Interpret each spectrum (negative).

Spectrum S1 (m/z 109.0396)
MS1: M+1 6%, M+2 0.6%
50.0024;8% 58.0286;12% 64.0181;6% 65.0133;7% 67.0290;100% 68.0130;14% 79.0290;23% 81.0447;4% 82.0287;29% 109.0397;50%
Best ion formula, uncertain: C5H5N2O-. This spectrum alone may not be enough to confirm it. Observed at 1459 s. Collision energy 35.
Assigned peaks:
50.0024: C3N-
64.0181: C4H2N-
65.0133: C3HN2-
67.0290: C3H3N2-
68.0130: C3H2NO-
79.0290: C4H3N2-
82.0287: C4H4NO-
109.0397: precursor

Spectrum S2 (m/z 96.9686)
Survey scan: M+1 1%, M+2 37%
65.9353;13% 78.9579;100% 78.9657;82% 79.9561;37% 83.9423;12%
Likely inorganic or metal-containing ion. Observed at 1269 s. Collision energy 35.

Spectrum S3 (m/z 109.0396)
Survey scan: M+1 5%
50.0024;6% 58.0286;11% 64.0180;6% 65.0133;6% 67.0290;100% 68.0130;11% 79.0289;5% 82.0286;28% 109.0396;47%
Best ion formula, uncertain: C5H5N2O-. This spectrum alone may not be enough to confirm it. Observed at 1317 s. Collision energy 35.
Assigned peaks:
50.0024: C3N-
64.0180: C4H2N-
65.0133: C3HN2-
67.0290: C3H3N2-
68.0130: C3H2NO-
79.0289: C4H3N2-
82.0286: C4H4NO-
109.0396: precursor

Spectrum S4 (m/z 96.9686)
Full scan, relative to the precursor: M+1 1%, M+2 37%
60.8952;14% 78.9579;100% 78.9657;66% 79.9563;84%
Likely inorganic or metal-containing ion. Observed at 1234 s. Collision energy 35.

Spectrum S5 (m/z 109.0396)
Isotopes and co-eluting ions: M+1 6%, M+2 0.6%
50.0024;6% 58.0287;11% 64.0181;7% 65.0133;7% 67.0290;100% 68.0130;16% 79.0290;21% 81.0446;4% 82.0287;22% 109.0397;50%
Best ion formula, uncertain: C5H5N2O-. This spectrum alone may not be enough to confirm it. Observed at 1479 s. Collision energy 35.
Assigned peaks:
50.0024: C3N-
64.0181: C4H2N-
65.0133: C3HN2-
67.0290: C3H3N2-
68.0130: C3H2NO-
79.0290: C4H3N2-
82.0287: C4H4NO-
109.0397: precursor

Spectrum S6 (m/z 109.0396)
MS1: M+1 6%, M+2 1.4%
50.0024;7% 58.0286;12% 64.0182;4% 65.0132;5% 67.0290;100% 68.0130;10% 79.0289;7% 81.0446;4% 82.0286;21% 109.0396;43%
Best ion formula, uncertain: C5H5N2O-. This spectrum alone may not be enough to confirm it. Observed at 1237 s. Collision energy 35.
Assigned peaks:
50.0024: C3N-
64.0182: C4H2N-
65.0132: C3HN2-
67.0290: C3H3N2-
68.0130: C3H2NO-
79.0289: C4H3N2-
81.0446: C4H5N2-
82.0286: C4H4NO-
109.0396: precursor

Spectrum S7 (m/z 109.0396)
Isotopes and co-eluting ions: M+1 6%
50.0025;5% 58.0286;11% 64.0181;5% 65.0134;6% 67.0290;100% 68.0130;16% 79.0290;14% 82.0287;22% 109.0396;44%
Best ion formula, uncertain: C5H5N2O-. This spectrum alone may not be enough to confirm it. Observed at 1418 s. Collision energy 35.
Assigned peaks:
50.0025: C3N-
64.0181: C4H2N-
65.0134: C3HN2-
67.0290: C3H3N2-
68.0130: C3H2NO-
79.0290: C4H3N2-
82.0287: C4H4NO-
109.0396: precursor

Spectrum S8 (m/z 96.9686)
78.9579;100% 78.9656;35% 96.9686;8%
Likely inorganic or metal-containing ion. This scan alone may not settle the call. Observed at 1412 s. Collision energy 35.

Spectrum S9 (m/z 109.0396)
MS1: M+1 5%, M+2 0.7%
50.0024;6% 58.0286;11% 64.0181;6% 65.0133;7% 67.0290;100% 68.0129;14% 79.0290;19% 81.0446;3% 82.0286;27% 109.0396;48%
Best ion formula, uncertain: C5H5N2O-. This spectrum alone may not be enough to confirm it. Observed at 1439 s. Collision energy 35.
Assigned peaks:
50.0024: C3N-
64.0181: C4H2N-
65.0133: C3HN2-
67.0290: C3H3N2-
68.0129: C3H2NO-
79.0290: C4H3N2-
82.0286: C4H4NO-
109.0396: precursor

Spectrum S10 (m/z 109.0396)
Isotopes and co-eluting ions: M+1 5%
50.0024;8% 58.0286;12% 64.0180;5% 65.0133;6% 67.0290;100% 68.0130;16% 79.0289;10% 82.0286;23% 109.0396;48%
Best ion formula, uncertain: C5H5N2O-. This spectrum alone may not be enough to confirm it. Observed at 1378 s. Collision energy 35.
Assigned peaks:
50.0024: C3N-
64.0180: C4H2N-
65.0133: C3HN2-
67.0290: C3H3N2-
68.0130: C3H2NO-
79.0289: C4H3N2-
82.0286: C4H4NO-
109.0396: precursor

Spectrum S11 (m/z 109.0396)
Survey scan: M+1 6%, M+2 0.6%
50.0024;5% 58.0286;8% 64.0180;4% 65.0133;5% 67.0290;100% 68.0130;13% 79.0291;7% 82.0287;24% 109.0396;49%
Best ion formula, uncertain: C5H5N2O-. This spectrum alone may not be enough to confirm it. Observed at 1257 s. Collision energy 35.
Assigned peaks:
50.0024: C3N-
65.0133: C3HN2-
67.0290: C3H3N2-
68.0130: C3H2NO-
79.0291: C4H3N2-
82.0287: C4H4NO-
109.0396: precursor

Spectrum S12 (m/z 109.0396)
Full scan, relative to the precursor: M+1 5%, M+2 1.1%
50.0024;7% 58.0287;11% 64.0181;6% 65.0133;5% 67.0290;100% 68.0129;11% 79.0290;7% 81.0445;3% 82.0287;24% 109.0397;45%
Best ion formula, uncertain: C5H5N2O-. This spectrum alone may not be enough to confirm it. Observed at 1277 s. Collision energy 35.
Assigned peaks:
50.0024: C3N-
64.0181: C4H2N-
65.0133: C3HN2-
67.0290: C3H3N2-
68.0129: C3H2NO-
79.0290: C4H3N2-
82.0287: C4H4NO-
109.0397: precursor

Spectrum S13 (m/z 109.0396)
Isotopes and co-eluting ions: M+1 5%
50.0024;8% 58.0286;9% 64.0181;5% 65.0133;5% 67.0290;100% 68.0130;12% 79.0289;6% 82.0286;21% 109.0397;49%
Best ion formula, uncertain: C5H5N2O-. This spectrum alone may not be enough to confirm it. Observed at 1217 s. Collision energy 35.
Assigned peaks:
50.0024: C3N-
64.0181: C4H2N-
65.0133: C3HN2-
67.0290: C3H3N2-
68.0130: C3H2NO-
79.0289: C4H3N2-
82.0286: C4H4NO-
109.0397: precursor

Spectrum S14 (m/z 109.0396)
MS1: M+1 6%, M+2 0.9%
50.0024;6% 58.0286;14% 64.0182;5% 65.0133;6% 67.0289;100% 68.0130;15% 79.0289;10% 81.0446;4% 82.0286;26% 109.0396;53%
Best ion formula, uncertain: C5H5N2O-. This spectrum alone may not be enough to confirm it. Observed at 1398 s. Collision energy 35.
Assigned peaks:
50.0024: C3N-
64.0182: C4H2N-
65.0133: C3HN2-
67.0289: C3H3N2-
68.0130: C3H2NO-
79.0289: C4H3N2-
82.0286: C4H4NO-
109.0396: precursor

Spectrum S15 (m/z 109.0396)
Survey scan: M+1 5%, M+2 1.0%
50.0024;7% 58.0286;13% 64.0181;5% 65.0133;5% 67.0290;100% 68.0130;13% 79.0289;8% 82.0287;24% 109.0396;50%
Best ion formula, uncertain: C5H5N2O-. This spectrum alone may not be enough to confirm it. Observed at 1358 s. Collision energy 35.
Assigned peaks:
50.0024: C3N-
64.0181: C4H2N-
65.0133: C3HN2-
67.0290: C3H3N2-
68.0130: C3H2NO-
79.0289: C4H3N2-
82.0287: C4H4NO-
109.0396: precursor

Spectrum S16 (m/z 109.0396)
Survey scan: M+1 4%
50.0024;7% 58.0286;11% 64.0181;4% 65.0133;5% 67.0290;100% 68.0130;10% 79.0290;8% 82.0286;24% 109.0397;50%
Best ion formula, uncertain: C5H5N2O-. This spectrum alone may not be enough to confirm it. Observed at 1297 s. Collision energy 35.
Assigned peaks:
50.0024: C3N-
64.0181: C4H2N-
65.0133: C3HN2-
67.0290: C3H3N2-
68.0130: C3H2NO-
79.0290: C4H3N2-
82.0286: C4H4NO-
109.0397: precursor

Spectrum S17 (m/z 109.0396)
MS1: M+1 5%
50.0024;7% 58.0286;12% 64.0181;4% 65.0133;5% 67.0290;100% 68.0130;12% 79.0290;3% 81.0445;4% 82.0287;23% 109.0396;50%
Best ion formula, uncertain: C5H5N2O-. This spectrum alone may not be enough to confirm it. Observed at 1338 s. Collision energy 35.
Assigned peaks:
50.0024: C3N-
64.0181: C4H2N-
65.0133: C3HN2-
67.0290: C3H3N2-
68.0130: C3H2NO-
82.0287: C4H4NO-
109.0396: precursor

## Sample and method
Mass spectrometer: Q Exactive
Preparation in this study: Particulate cells on PVDF filters extracted by mechanical and chemical disruption; pHILIC column (ZIC-pHILIC), ammonium carbonate gradient, Q Exactive HF Orbitrap, polarity switching, 60-900 m/z, resolution 60,000.
Sample: run type: pooled QC; method: data-dependent acquisition, negative mode, collision energy 35; material: Marine particulate matter; chromatography: HILIC; SeQuant ZIC- pHILIC (150 x 2.1mm,5um)
Project: Homarine catabolism: Isotope-tracing metabolomics experiments for cruise TN397
